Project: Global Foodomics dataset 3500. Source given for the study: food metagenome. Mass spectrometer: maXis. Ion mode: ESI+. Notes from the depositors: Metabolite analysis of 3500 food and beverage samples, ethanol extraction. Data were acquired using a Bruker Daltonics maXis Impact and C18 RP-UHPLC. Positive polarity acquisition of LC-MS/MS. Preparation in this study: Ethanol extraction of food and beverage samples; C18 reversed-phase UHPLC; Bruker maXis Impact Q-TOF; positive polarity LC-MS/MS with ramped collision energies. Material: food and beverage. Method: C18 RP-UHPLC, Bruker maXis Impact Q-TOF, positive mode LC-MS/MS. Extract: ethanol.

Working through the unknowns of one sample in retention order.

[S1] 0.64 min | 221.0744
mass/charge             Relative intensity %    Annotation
109.010                 14                      C6H5S+
119.969                 5
123.080                 6
124.022                 7                       C6H6NS+ (C5H7NO lost)
136.021                 19                      C7H6NS+ (C4H7NO lost)
150.036                 38                      C8H8NS+ (C3H5NO lost)
177.047                 78                      C9H9N2S+ (C2H4O lost)
178.054                 6
203.067                 6
221.074                 100                     C11H13N2OS+ precursor
Call: [M+H]+ of C11H12N2OS; probably 2-(4-Morpholinyl)benzothiazole, c1ccc2sc(N3CCOCC3)nc2c1 or a near isomer.
Ranked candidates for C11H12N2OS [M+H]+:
- 2-(4-Morpholinyl)benzothiazole, c1ccc2sc(N3CCOCC3)nc2c1 (47%)
- none of these (53%)

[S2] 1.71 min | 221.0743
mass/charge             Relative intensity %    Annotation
135.043                 7
136.021                 18                      C7H6NS+ (C4H7NO lost)
150.038                 26                      C8H8NS+ (C3H5NO lost)
151.044                 7
175.036                 5
177.048                 100                     C9H9N2S+ (C2H4O lost)
178.055                 8
179.027                 6                       C8H7N2OS+ (C3H6 lost)
221.074                 65                      C11H13N2OS+ precursor
Call: [M+H]+ of C11H12N2OS; probably 2-(4-Morpholinyl)benzothiazole, c1ccc2sc(N3CCOCC3)nc2c1 or a near isomer.
Ranked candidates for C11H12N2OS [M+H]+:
- 2-(4-Morpholinyl)benzothiazole, c1ccc2sc(N3CCOCC3)nc2c1 (46%)
- none of these (54%)

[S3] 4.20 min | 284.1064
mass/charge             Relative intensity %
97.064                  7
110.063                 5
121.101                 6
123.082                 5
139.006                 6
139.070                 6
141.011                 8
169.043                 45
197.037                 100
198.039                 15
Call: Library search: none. Ranked ion formulas (unconfirmed): C12H18N3O3S+ 0.40. By mass alone: 121.101 C9H13+.

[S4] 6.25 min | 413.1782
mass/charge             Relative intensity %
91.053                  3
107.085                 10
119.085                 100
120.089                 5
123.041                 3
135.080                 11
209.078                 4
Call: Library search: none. Formula: undetermined. By mass alone: 135.080 C9H11O+, 119.085 C9H11+, 107.085 C8H11+.

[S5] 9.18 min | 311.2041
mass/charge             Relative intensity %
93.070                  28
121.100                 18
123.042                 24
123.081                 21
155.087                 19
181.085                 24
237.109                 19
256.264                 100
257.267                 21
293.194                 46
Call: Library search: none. Formula: undetermined. Mass differences fit H2O to 293.194. By mass alone: 93.070 C7H9+.

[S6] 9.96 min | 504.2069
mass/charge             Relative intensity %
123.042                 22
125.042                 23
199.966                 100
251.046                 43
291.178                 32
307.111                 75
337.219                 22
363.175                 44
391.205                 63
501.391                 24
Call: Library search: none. Formula: undetermined.

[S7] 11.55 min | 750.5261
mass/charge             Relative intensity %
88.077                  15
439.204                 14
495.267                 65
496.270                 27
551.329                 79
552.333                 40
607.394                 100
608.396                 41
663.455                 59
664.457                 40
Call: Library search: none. Formula: undetermined.

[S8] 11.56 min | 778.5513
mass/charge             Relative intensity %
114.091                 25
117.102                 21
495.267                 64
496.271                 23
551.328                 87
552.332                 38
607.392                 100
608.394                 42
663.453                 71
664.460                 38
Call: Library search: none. Formula: undetermined. By mass alone: 117.102 C5H13N2O+, 114.091 C6H12NO+.
